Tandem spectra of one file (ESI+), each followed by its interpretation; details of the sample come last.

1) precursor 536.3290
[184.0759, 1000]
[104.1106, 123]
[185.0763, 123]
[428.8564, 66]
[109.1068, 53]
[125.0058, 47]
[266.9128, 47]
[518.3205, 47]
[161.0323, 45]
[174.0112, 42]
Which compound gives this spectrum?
Likely formula C26H50NO8P ([M+H]+, ion C26H51NO8P+). Likely class: Glycerophospholipids. A better scan would help confirm this. (p = 0.81). Elutes at 325 s.

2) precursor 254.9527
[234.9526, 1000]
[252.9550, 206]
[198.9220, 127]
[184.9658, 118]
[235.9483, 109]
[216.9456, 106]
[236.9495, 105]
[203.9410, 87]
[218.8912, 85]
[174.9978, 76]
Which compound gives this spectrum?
Reads as inorganic or metal-containing ion. (p = 0.80). Elutes at 146 s.

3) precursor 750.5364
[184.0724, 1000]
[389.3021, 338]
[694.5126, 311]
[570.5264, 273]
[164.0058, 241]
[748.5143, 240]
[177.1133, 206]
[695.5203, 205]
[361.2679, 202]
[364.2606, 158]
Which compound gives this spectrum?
Ion formula probably C43H77NO7P+. (p = 0.56). Elutes at 573 s.
Assigned peaks: 364.2606 C18H39NO4P+; 570.5264 C38H68NO2+ loss of C5H9O5P

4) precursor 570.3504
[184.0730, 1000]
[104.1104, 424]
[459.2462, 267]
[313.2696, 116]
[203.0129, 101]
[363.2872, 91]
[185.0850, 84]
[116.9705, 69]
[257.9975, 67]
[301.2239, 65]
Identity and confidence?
Ion formula probably C30H53NO7P+. (p = 0.84). Elutes at 394 s.
Assigned peaks: 363.2872 C23H39O3+

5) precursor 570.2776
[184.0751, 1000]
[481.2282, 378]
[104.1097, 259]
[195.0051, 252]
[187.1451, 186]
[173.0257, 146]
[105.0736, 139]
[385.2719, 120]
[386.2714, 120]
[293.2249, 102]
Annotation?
Tentatively the lipid LPS 22:6 (C28H44NO9P, [M+H]+). (p = 0.56). Elutes at 382 s.
Assigned peaks: 195.0051 C5H8O6P+; 386.2714 C24H36NO3+ loss of C4H9O6P

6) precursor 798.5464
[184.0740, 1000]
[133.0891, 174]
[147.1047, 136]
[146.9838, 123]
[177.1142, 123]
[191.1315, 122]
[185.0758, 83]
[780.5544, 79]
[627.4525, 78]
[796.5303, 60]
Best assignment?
Ion formula probably C40H81NO12P+. The call may need more than this one scan. (p = 0.66). Elutes at 548 s.
Assigned peaks: 133.0891 C9H11N+•; 146.9838 C4H4O4P+; 147.1047 C10H13N+•; 177.1142 C11H15NO+•; 191.1315 C12H17NO+•

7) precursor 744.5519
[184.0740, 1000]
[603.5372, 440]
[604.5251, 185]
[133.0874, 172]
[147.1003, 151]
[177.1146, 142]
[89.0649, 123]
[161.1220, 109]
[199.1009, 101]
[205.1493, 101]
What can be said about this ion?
Ion formula probably C41H79NO8P+. (p = 0.79). Elutes at 529 s.
Assigned peaks: 199.1009 C13H13NO+•; 603.5372 C39H71O4+ loss of C2H8NO4P

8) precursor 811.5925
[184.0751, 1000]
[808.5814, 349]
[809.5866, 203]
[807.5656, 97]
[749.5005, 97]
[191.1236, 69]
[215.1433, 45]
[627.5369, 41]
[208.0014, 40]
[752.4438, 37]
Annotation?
Ion formula probably C45H84N2O8P+. (p = 0.64). Elutes at 584 s.
Assigned peaks: 208.0014 C5H7NO6P+; 215.1433 C15H19O+

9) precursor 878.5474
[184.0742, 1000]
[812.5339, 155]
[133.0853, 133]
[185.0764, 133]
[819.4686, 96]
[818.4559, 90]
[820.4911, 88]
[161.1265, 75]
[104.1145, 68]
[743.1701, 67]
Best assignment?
Tentatively the lipid PC 40:8;O3 (C48H80NO11P, [M+H]+). (p = 0.64). Elutes at 524 s.

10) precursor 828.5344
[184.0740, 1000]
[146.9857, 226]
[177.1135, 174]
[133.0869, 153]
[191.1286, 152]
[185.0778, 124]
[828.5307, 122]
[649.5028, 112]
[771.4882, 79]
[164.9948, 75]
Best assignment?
Likely formula C44H78NO11P ([M+H]+, ion C44H79NO11P+). (p = 0.74). Elutes at 536 s.
Assigned peaks: 146.9857 C4H4O4P+; 164.9948 C4H6O5P+; 191.1286 C9H19O4+; 649.5028 C39H69O7+ loss of C5H10NO4P; 828.5307 precursor
Possible structures for C44H78NO11P [M+H]+ (probability): CCCCCC=CCC1C(=CC2OC2CCCC(=O)OC(COC(=O)CCCCCCCCCCCCCCC)COP(=O)([O-])OCC[N+](C)(C)C)C(=O)CC1O 39%; CCC=CCC(O)C=CC1C2CC(OO2)C1CC=CCCCC(=O)OC(COC(=O)CCCCCCCCCCCCCCC)COP(=O)([O-])OCC[N+](C)(C)C 3%; something else 58%

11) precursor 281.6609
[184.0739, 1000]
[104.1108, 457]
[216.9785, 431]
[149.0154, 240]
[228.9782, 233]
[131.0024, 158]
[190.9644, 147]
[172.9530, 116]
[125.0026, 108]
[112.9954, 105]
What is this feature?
Reads as inorganic or metal-containing ion. A better scan would help confirm this. (p = 0.64). Elutes at 435 s.

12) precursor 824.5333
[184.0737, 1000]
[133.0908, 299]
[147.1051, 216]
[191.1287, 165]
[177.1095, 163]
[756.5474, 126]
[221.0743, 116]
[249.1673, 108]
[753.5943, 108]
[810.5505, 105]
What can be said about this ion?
Ion formula probably C45H79NO10P+. A better scan would help confirm this. (p = 0.73). Elutes at 555 s.
Assigned peaks: 147.1051 C10H13N+•; 191.1287 C9H19O4+

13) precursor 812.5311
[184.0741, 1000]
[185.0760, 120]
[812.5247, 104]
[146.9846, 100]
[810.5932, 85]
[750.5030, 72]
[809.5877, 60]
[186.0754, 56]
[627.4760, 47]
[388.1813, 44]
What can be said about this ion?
Ion formula probably C42H80NNaO10P+. This ion alone may not settle the call. (p = 0.79). Elutes at 610 s.
Assigned peaks: 146.9846 C4H4O4P+

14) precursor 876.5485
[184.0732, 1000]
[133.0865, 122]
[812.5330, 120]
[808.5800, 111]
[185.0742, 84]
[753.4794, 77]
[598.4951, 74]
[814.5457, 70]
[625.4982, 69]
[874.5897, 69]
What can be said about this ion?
Ion formula probably C50H80NNaO8P+. This ion alone may not settle the call. (p = 0.72). Elutes at 537 s.
Assigned peaks: 753.4794 C43H71NaO7P+ loss of C7H9NO; 812.5330 C49H76NNaO5P+ loss of CH2O2 + H2O; 814.5457 C47H77NO8P+ loss of C3H3Na

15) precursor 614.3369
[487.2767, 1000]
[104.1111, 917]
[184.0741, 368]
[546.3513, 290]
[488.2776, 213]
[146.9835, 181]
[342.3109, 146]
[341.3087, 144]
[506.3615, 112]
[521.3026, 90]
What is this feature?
Ion formula probably C29H54NNaO9P+. This ion alone may not settle the call. Elutes at 434 s.

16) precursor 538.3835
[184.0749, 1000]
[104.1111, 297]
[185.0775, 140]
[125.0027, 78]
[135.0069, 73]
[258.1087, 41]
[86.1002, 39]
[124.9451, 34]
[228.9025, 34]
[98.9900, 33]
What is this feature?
Tentatively the lipid LPC 19:0 (C27H56NO7P, [M+H]+). (p = 0.53). Elutes at 455 s.
Assigned peaks: 258.1087 C8H21NO6P+

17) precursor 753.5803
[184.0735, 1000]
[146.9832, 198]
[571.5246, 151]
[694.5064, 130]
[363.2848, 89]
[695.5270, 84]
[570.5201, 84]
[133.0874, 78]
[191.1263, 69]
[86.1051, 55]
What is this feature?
Ion formula probably C41H83N2NaO6P+. A better scan would help confirm this. (p = 0.78). Elutes at 546 s.

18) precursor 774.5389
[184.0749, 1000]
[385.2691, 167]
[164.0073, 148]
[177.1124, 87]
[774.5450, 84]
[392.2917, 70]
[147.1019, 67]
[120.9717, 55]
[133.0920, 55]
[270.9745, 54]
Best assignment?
Ion formula probably C45H77NO7P+. (p = 0.60). Elutes at 593 s.
Assigned peaks: 147.1019 C7H15O3+; 392.2917 C20H43NO4P+; 774.5450 precursor

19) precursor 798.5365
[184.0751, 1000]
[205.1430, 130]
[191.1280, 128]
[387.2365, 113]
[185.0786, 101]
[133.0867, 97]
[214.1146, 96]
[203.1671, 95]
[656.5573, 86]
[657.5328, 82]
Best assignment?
Ion formula probably C47H77NO7P+. Elutes at 590 s.
Assigned peaks: 191.1280 C9H19O4+; 205.1430 C10H21O4+

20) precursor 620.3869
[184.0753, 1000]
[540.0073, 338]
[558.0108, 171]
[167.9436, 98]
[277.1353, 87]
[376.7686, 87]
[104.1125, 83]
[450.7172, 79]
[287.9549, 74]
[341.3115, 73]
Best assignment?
Ion formula probably C31H59NO9P+. Elutes at 432 s.

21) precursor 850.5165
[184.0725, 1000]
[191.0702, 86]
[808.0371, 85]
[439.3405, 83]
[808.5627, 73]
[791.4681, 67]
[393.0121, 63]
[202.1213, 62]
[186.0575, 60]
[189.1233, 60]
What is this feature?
Ion formula probably C46H77NO11P+. (p = 0.74). Elutes at 483 s.
Assigned peaks: 191.0702 C11H11O3+; 439.3405 C26H47O5+

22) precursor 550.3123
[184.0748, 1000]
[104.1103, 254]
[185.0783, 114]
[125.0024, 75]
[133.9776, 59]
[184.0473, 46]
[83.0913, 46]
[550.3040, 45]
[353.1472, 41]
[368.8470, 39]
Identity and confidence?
Ion formula C26H49NO9P+; adduct and structure open. A better scan would help confirm this. (p = 0.91). Elutes at 307 s.

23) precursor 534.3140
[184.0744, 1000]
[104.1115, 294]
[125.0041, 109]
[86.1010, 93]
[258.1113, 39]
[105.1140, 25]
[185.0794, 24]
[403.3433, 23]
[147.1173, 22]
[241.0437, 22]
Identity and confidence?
Likely the lipid PC 18:2 (C26H48NO8P, [M+H]+). A better scan would help confirm this. (p = 0.80). Elutes at 329 s.

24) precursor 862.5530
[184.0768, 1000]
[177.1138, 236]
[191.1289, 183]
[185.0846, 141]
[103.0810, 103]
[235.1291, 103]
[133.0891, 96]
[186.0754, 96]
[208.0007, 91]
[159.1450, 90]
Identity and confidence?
Ion formula probably C48H81NO10P+. (p = 0.70). Elutes at 555 s.
Assigned peaks: 185.0846 C12H11NO+•; 186.0754 C8H12NO4+; 191.1289 C9H19O4+; 208.0007 C5H7NO6P+
Possible structures for C48H80NO10P [M+H]+ (probability): CCC=CCC=CCC(O)C=CC=CCC=CCCCC(=O)OC(COC(=O)CCCCCCCCCCc1oc(CCC)c(C)c1C)COP(=O)([O-])OCC[N+](C)(C)C 5%; CCC=CC(O)CC=CC=CCC=CCC=CCCCC(=O)OC(COC(=O)CCCCCCCCCCc1oc(CCC)c(C)c1C)COP(=O)([O-])OCC[N+](C)(C)C 4%; something else 91%

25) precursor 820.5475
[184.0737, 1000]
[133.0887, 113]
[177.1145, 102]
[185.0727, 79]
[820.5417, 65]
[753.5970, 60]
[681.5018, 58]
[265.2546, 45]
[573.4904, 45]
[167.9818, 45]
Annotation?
Tentatively the lipid PC 38:7;O (C46H78NO9P, [M+H]+). (p = 0.58). Elutes at 593 s.
Assigned peaks: 265.2546 C18H33O+; 573.4904 C37H65O4+; 681.5018 C43H70O4P+ loss of C3H9NO5; 820.5417 precursor

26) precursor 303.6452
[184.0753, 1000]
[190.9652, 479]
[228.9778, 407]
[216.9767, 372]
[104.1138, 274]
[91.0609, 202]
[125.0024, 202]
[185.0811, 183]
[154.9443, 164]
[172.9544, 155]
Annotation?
Not annotated. Elutes at 385 s.

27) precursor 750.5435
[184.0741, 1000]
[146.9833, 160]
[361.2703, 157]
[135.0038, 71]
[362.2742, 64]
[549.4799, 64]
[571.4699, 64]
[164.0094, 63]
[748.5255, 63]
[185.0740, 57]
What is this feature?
Ion formula probably C40H81NO7PS+. (p = 0.74). Elutes at 475 s.
Assigned peaks: 146.9833 C4H4O4P+
Possible structures (probability): palmitoyl monothiophosphatidylcholine, CCCCCCCCCCCCCCCC(=O)OCC(COP(=O)(O)OCC[N+](C)(C)C)SC(=O)CCCCCCCCCCCCCCC as [M]+ 30%; palmitoyl monothiophosphatidylcholine, CCCCCCCCCCCCCCCC(=O)OCC(COP(=O)([O-])OCC[N+](C)(C)C)SC(=O)CCCCCCCCCCCCCCC as [M+H]+ 30%; something else 40%

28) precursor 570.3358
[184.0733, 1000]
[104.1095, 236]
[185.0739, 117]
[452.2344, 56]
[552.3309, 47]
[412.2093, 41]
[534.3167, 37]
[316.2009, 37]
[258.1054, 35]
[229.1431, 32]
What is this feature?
Tentatively the lipid LPC 18:1;O3 (C26H52NO10P, [M+H]+). (p = 0.90). Elutes at 255 s.
Assigned peaks: 412.2093 C17H35NO8P+ loss of C9H18O2; 552.3309 C26H51NO9P+ loss of H2O

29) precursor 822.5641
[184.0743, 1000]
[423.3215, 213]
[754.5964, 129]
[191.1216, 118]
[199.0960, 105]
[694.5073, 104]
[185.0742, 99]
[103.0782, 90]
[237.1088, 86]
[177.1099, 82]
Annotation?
Tentatively the lipid PC 38:6;O (C46H80NO9P, [M+H]+). A better scan would help confirm this. (p = 0.60). Elutes at 562 s.
Assigned peaks: 199.0960 C10H15O4+

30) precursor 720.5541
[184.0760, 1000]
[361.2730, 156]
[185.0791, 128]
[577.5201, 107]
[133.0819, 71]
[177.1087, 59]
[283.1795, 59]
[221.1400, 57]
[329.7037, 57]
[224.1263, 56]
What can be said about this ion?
Tentatively the lipid PC 31:0 (C39H79NO8P, [M]+). (p = 0.56). Elutes at 556 s.
Assigned peaks: 361.2730 C23H37O3+; 577.5201 C37H69O4+ loss of C2H10NO4P

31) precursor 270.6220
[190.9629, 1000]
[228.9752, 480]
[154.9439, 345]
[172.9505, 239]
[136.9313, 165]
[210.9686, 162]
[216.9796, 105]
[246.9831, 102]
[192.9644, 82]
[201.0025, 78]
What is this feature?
Reads as inorganic or metal-containing ion. (p = 0.80). Elutes at 382 s.

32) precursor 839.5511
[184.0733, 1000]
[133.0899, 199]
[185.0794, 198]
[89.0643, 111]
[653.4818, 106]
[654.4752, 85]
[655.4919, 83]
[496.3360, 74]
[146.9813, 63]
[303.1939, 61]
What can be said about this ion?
Tentatively the lipid PS 39:6 (C45H76NO10P, [M+NH4]+). (p = 0.58). Elutes at 572 s.

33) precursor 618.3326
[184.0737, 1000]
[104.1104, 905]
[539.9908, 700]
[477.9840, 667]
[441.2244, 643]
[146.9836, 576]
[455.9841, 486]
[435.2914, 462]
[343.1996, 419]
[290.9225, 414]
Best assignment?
Ion formula probably C28H54NNaO10P+. A better scan would help confirm this. (p = 0.72). Elutes at 409 s.
Assigned peaks: 146.9836 C4H4O4P+

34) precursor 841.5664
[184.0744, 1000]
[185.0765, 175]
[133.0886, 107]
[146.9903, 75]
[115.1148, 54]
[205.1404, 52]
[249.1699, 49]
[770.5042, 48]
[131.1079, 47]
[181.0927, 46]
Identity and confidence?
Ion formula probably C45H82N2O10P+. Elutes at 558 s.
Assigned peaks: 131.1079 C7H15O2+; 249.1699 C12H25O5+

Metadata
Organism: Mus musculus
Instrument: maXis 4G
Sample metadata: material: blood; treatment: PLT bile acid gavage; extract: methanol-water (7:3)
Title: Bile acids gavage experiment
Tags: bile acids, mice
